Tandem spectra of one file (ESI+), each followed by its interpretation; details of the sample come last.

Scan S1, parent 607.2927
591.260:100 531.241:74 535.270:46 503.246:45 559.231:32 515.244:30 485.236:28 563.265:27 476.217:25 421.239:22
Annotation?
Unassigned. Retention 15.0 min.

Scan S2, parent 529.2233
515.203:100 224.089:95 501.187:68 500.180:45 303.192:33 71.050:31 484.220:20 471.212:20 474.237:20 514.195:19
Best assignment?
Low-mass fragments fit 71.050 C4H7O+. Retention 15.0 min.

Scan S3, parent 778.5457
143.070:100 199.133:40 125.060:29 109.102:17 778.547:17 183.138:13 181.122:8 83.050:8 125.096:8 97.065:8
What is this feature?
Ion formula probably C44H76NO10+. Retention 15.0 min.
Annotated peaks: 83.050 C5H7O+ | 97.065 C6H9O+ | 109.102 C8H13+ | 125.060 C7H9O2+ | 125.096 C8H13O+ | 143.070 C7H11O3+ | 181.122 C11H17O2+ | 183.138 C11H19O2+ | 199.133 C11H19O3+ | 778.547 C44H76NO10+ precursor

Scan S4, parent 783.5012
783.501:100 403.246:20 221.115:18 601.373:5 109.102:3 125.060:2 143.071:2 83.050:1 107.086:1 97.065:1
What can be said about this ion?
Low-mass fragments fit 143.071 C7H11O3+, 125.060 C7H9O2+, 109.102 C8H13+. Retention 15.0 min.

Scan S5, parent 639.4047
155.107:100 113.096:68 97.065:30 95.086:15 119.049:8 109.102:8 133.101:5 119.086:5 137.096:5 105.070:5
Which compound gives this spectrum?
Candidate ion formulas, none certain: C42H55O5+ (94% of fragment height). The first would be C42H54O5 as [M+H]+. If C42H55O5+: fragments: 155.107 C9H15O2+, 137.096 C9H13O+, 133.101 C10H13+, 119.086 C9H11+, 119.049 C8H7O+, 113.096 C7H13O+, 109.102 C8H13+, 105.070 C8H9+, 97.065 C6H9O+, 95.086 C7H11+. Retention 15.0 min.

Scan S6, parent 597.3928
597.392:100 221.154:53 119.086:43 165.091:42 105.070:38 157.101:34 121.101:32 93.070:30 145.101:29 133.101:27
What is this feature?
Ion formula probably C40H53O4+. Class: Prenol lipids. Retention 15.0 min.
Annotated peaks: 93.070 C7H9+ | 105.070 C8H9+ | 119.086 C9H11+ | 121.101 C9H13+ | 133.101 C10H13+ | 145.101 C11H13+ | 157.101 C12H13+ | 165.091 C10H13O2+ | 221.154 C14H21O2+ | 597.392 C40H53O4+ precursor

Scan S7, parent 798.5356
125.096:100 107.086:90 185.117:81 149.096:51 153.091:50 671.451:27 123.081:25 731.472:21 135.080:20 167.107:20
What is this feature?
Tentatively COC(=O)C(C)C1OC(CC2CC(OC)C(C)C3(O2)OC(C)(C2CCC(C)(C4OC(C5OC(O)(COC(C)=O)C(C)CC5C)CC4C)O2)CC3C)CCC1C or a related isomer (C43H72O12, [M+NH4]+). Retention 15.1 min.
Chance of each structure for C43H72O12 [M+NH4]+: COC(=O)C(C)C1OC(CC2CC(OC)C(C)C3(O2)OC(C)(C2CCC(C)(C4OC(C5OC(O)(COC(C)=O)C(C)CC5C)CC4C)O2)CC3C)CCC1C 27% | COC1CC(CC2CCC(C)C(C(C)C(=O)O)O2)OC2(OC(C)(C3CCC(C)(C4OC(C5OC(COC(C)=O)(OC)C(C)CC5C)CC4C)O3)CC2C)C1C (in silico) 3% | none of these 70%
Annotated peaks: 107.086 C8H11+ | 123.081 C8H11O+ | 125.096 C8H13O+ | 135.080 C9H11O+ | 149.096 C10H13O+ | 153.091 C9H13O2+ | 167.107 C10H15O2+ | 185.117 C10H17O3+

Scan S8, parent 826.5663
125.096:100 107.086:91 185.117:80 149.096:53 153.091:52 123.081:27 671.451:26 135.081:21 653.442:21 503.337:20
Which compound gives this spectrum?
Tentatively COC1CC(CC2CCC(C)C(C(C)C(=O)O)O2)OC2(OC(C)(C3CCC(C)(C4OC(C5OC(COC(=O)C(C)C)(OC)C(C)CC5C)CC4C)O3)CC2C)C1C or a related isomer (C45H76O12, [M+NH4]+). Retention 15.1 min.
Chance of each structure for C45H76O12 [M+NH4]+: COC1CC(CC2CCC(C)C(C(C)C(=O)O)O2)OC2(OC(C)(C3CCC(C)(C4OC(C5OC(COC(=O)C(C)C)(OC)C(C)CC5C)CC4C)O3)CC2C)C1C 18% | COC(=O)C(C)C1OC(CC2CC(OC)C(C)C3(O2)OC(C)(C2CCC(C)(C4OC(C5OC(O)(COC(=O)C(C)C)C(C)CC5C)CC4C)O2)CC3C)CCC1C (in silico) 3% | none of these 79%
Annotated peaks: 107.086 C8H11+ | 123.081 C8H11O+ | 125.096 C8H13O+ | 135.081 C9H11O+ | 149.096 C10H13O+ | 153.091 C9H13O2+ | 185.117 C10H17O3+ | 503.337 C30H47O6+

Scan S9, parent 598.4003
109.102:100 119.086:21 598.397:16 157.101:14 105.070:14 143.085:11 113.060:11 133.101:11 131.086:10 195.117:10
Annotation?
Low-mass fragments fit 157.101 C12H13+, 143.085 C11H11+, 133.101 C10H13+, 131.086 C10H11+, 119.086 C9H11+, 113.060 C6H9O2+, 109.102 C8H13+, 105.070 C8H9+. Retention 15.1 min.

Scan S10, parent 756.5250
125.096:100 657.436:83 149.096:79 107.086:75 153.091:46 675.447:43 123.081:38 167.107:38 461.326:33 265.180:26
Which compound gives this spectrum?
Tentatively COCC1(O)OC(C2CC(C)C(C3(C)CCC(C4(C)CC(C)C5(OC(CC6CCC(C)C(C(C)C(=O)O)O6)CC(OC)C5C)O4)O3)O2)C(C)CC1C or a related isomer (C41H70O11, [M+NH4]+). Retention 15.1 min.
Annotated peaks: 107.086 C8H11+ | 123.081 C8H11O+ | 125.096 C8H13O+ | 149.096 C10H13O+ | 153.091 C9H13O2+ | 167.107 C10H15O2+ | 265.180 C16H25O3+ | 461.326 C28H45O5+ | 657.436 C39H61O8+ | 675.447 C39H63O9+

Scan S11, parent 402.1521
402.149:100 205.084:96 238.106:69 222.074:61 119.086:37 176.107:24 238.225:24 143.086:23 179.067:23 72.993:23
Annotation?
Ion C19H25NNaO7+, likely [M+Na]+ of C19H25NO7; structure open. This ion alone may not settle the call. Retention 15.2 min.
Annotated peaks: 72.993 C2HO3+ | 119.086 C9H11+ | 143.086 C11H11+ | 176.107 C11H14NO+ | 179.067 C8H12NaO3+ | 205.084 C10H14NaO3+ | 222.074 C9H13NNaO4+ | 238.106 C10H17NNaO4+ | 402.149 C19H25NNaO7+ precursor

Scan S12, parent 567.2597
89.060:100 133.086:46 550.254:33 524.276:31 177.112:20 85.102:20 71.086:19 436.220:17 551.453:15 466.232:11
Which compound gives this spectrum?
Low-mass fragments fit 133.086 C6H13O3+, 89.060 C4H9O2+, 85.102 C6H13+. Retention 15.2 min.

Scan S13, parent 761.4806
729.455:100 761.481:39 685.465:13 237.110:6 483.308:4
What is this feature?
Tentatively COC1CC(CC2CCC(C)C(C(C)C(=O)O)O2)OC2(OC(C)(C3CCC(C)(C4OC(C5OC(CO)(OC)C(C)CC5C)CC4C)O3)CC2C)C1C or a related isomer (C41H70O11, [M+Na]+). Retention 15.2 min.
Chance of each structure for C41H70O11 [M+Na]+: COC1CC(CC2CCC(C)C(C(C)C(=O)O)O2)OC2(OC(C)(C3CCC(C)(C4OC(C5OC(CO)(OC)C(C)CC5C)CC4C)O3)CC2C)C1C 9% | COC1CC(CC2CCC(C)C(C(C)C(=O)O)O2)OC2(OC(C)(C3CCC(C)(C4OC(C5OC(OC)(OC)C(C)CC5C)CC4C)O3)CC2C)C1C (in silico) 4% | none of these 87%
Annotated peaks: 237.110 C11H18NaO4+ | 685.465 C39H66NaO8+ | 729.455 C40H66NaO10+ | 761.481 C41H70NaO11+ precursor

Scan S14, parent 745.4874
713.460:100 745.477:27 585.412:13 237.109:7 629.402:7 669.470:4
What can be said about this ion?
Ion C41H70NaO10+, likely [M+Na]+ of C41H70O10; structure open. Retention 15.2 min.
Chance of each structure for C41H70O10 [M+Na]+: COC1CC(CC2CCC(C)C(C(C)C(=O)O)O2)OC2(OC(C)(C3CCC(C)(C4OC(C5OC(C)(OC)C(C)CC5C)CC4C)O3)CC2C)C1C (in silico) 9% | Nigericin, (28S)-, COC1CC(CC2CCC(C)C(C(C)C(C)=O)O2)OC2(OC(C)(C3CCC(C)(C4OC(C5OC(O)(CO)C(C)CC5C)CC4C)O3)CC2C)C1C 7% | Grisorixin methyl ester, COC(=O)C(C)C1OC(CC2CC(OC)C(C)C3(O2)OC(C)(C2CCC(C)(C4OC(C5OC(C)(O)C(C)CC5C)CC4C)O2)CC3C)CCC1C 5% | COC1CC(CC(O)CCC(C)C=C(C)C(=O)O)OC2(OC(C)(C3CCC(C)(C4OC(C5OC(C)(OC)C(C)CC5C)CC4C)O3)CC2C)C1C (in silico) 3% | none of these 76%
Annotated peaks: 237.109 C11H18NaO4+ | 585.412 C34H58NaO6+ | 629.402 C35H58NaO8+ | 669.470 C39H66NaO7+ | 713.460 C40H66NaO9+

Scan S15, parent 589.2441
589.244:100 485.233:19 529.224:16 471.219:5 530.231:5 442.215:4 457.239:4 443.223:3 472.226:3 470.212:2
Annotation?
Ion formula probably C35H33N4O5+. Retention 15.2 min.
Chance of each structure for C35H32N4O5 [M+H]+: C=CC1=C(C)c2cc3[nH]c(c(C=CC(=O)O)c3C)c3c4nc(cc5[nH]c(cc1n2)c(C)c5CC)C(C)=C4C(=O)C3C(=O)OC 27% | none of these 73%
Annotated peaks: 470.212 C33H28NO2+ | 471.219 C31H27N4O+ | 529.224 C33H29N4O3+ | 530.231 C33H30N4O3+• | 589.244 C35H33N4O5+ precursor

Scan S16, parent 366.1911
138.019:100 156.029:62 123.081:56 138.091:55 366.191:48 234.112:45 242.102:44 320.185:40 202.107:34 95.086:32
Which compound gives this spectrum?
Tentatively Harzianic acid, CCCC=CC=CC(O)=C1C(=O)C(CC(O)(C(=O)O)C(C)C)N(C)C1=O or a related isomer (C19H27NO6, [M+H]+). Retention 15.3 min.
Chance of each structure for C19H27NO6 [M+H]+: Harzianic acid, CCCC=CC=CC(O)=C1C(=O)C(CC(O)(C(=O)O)C(C)C)N(C)C1=O 27% | none of these 73%
Annotated peaks: 95.086 C7H11+ | 123.081 C8H11O+ | 138.019 C6H4NO3+ | 138.091 C8H12NO+ | 156.029 C6H6NO4+ | 202.107 C9H16NO4+ | 234.112 C13H16NO3+ | 242.102 C11H16NO5+ | 320.185 C18H26NO4+ | 366.191 C19H28NO6+ precursor

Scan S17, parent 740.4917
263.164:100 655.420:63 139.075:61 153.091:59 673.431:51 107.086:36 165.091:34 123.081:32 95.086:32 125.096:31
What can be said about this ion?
Ion C40H70NO11+, likely [M+NH4]+ of C40H66O11; structure open. Retention 15.3 min.
Annotated peaks: 95.086 C7H11+ | 107.086 C8H11+ | 123.081 C8H11O+ | 125.096 C8H13O+ | 139.075 C8H11O2+ | 153.091 C9H13O2+ | 165.091 C10H13O2+ | 263.164 C16H23O3+ | 655.420 C39H59O8+ | 673.431 C39H61O9+

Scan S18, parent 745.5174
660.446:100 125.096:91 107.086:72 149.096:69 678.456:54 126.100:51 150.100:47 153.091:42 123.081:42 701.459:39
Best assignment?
Low-mass fragments fit 149.096 C10H13O+, 125.096 C8H13O+, 123.081 C8H11O+, 107.086 C8H11+. Retention 15.3 min.

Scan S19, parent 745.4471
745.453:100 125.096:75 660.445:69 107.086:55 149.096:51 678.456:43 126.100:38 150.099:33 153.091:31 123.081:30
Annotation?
Ion formula probably C40H66NaO11+. This ion alone may not settle the call. Retention 15.3 min.
Annotated peaks: 107.086 C8H11+ | 123.081 C8H11O+ | 125.096 C8H13O+ | 149.096 C10H13O+ | 153.091 C9H13O2+ | 660.445 C35H64O11+• | 745.453 C40H66NaO11+ precursor

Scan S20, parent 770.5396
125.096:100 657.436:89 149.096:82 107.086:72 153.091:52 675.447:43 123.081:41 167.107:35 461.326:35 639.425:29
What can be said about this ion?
Ion C42H76NO11+, likely [M+NH4]+ of C42H72O11; structure open. Retention 15.4 min.
Annotated peaks: 107.086 C8H11+ | 123.081 C8H11O+ | 125.096 C8H13O+ | 149.096 C10H13O+ | 153.091 C9H13O2+ | 167.107 C10H15O2+ | 461.326 C28H45O5+ | 639.425 C39H59O7+ | 657.436 C39H61O8+ | 675.447 C39H63O9+

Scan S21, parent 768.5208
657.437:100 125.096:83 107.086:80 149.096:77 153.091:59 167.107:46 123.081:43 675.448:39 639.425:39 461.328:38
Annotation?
Low-mass fragments fit 149.096 C10H13O+, 125.096 C8H13O+, 123.081 C8H11O+, 107.086 C8H11+. Retention 15.4 min.

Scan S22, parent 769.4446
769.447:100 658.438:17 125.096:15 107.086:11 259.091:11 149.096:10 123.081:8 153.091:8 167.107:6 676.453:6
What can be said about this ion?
Low-mass fragments fit 167.107 C10H15O2+, 149.096 C10H13O+, 125.096 C8H13O+, 123.081 C8H11O+, 107.086 C8H11+. Retention 15.4 min.

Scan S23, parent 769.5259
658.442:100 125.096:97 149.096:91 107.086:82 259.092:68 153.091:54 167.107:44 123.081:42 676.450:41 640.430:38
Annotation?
Low-mass fragments fit 149.096 C10H13O+, 125.096 C8H13O+, 123.081 C8H11O+, 107.086 C8H11+. Retention 15.4 min.

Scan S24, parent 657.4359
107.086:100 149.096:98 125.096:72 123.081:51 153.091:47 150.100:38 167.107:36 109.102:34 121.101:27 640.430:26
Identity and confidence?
Tentatively C=CC=CCCC1OC2CCC3(C)OC4C(O)CC5(C)OC(CCC=C(C)C(C)=CC=O)C(C)CC5OC4CC3OC2CCC1(C)O or a related isomer (C39H60O8, [M+H]+). Retention 15.4 min.
Chance of each structure for C39H60O8 [M+H]+: C=CC=CCCC1OC2CCC3(C)OC4C(O)CC5(C)OC(CCC=C(C)C(C)=CC=O)C(C)CC5OC4CC3OC2CCC1(C)O 18% | C=CC=CCCC1CC(C)(O)CC2OC3CC4OC5CC(C)C(CCC=C(C)C(C)=CC=O)OC5(C)CC(O)C4OC3(C)CCC2O1 10% | none of these 72%
Annotated peaks: 107.086 C8H11+ | 109.102 C8H13+ | 121.101 C9H13+ | 123.081 C8H11O+ | 125.096 C8H13O+ | 149.096 C10H13O+ | 153.091 C9H13O2+ | 167.107 C10H15O2+

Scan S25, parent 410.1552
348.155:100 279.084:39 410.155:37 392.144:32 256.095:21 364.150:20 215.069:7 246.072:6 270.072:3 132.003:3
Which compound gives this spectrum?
Precursor loses CH2O2 to 364.150. Candidate ion formulas, none certain: C14H30NNaO9P+ (82% of fragment height). The first would be C14H30NO9P as [M+Na]+. If C14H30NNaO9P+: peaks explained: 392.144 C14H28NNaO8P+, 364.150 C13H28NNaO7P+, 348.155 C13H28NNaO6P+. Retention 15.4 min.

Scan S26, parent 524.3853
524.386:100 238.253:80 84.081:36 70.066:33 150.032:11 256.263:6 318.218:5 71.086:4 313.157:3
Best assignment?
Low-mass fragments fit 84.081 C5H10N+, 71.086 C5H11+. Retention 15.5 min.

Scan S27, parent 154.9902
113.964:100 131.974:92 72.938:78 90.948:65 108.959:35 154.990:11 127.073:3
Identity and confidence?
Reads as inorganic or metal-containing ion. Retention 15.6 min.

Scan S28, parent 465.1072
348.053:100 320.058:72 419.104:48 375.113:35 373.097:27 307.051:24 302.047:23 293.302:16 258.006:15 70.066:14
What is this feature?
Likely iron adduct ion: FeC18H25N4O7+. Retention 15.6 min.

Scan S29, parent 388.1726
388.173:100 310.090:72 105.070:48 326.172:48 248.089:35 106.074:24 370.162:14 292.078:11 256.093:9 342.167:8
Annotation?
The ion is C19H27NNaO6+. Retention 15.6 min.
Annotated peaks: 105.070 C8H9+ | 248.089 C11H15NNaO4+ | 326.172 C18H25NNaO3+ | 370.162 C19H25NNaO5+ | 388.173 C19H27NNaO6+ precursor

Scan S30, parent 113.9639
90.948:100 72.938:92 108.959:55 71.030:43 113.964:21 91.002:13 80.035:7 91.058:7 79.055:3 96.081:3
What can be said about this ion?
Likely iron adduct ion: FeC2H4NO+. Retention 15.6 min.

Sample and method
Listed for the study as a whole: Fungi, Bacteria, Eukaryota
Preparation in this study: Sediment extracts analysed by UHPLC coupled to Q Exactive Orbitrap mass spectrometer.
Method: UHPLC Q Exactive Orbitrap
Material: ocean sediment
Study: Ocean Sediments
Tags: Ocean sediments, marine metabolites
Accession: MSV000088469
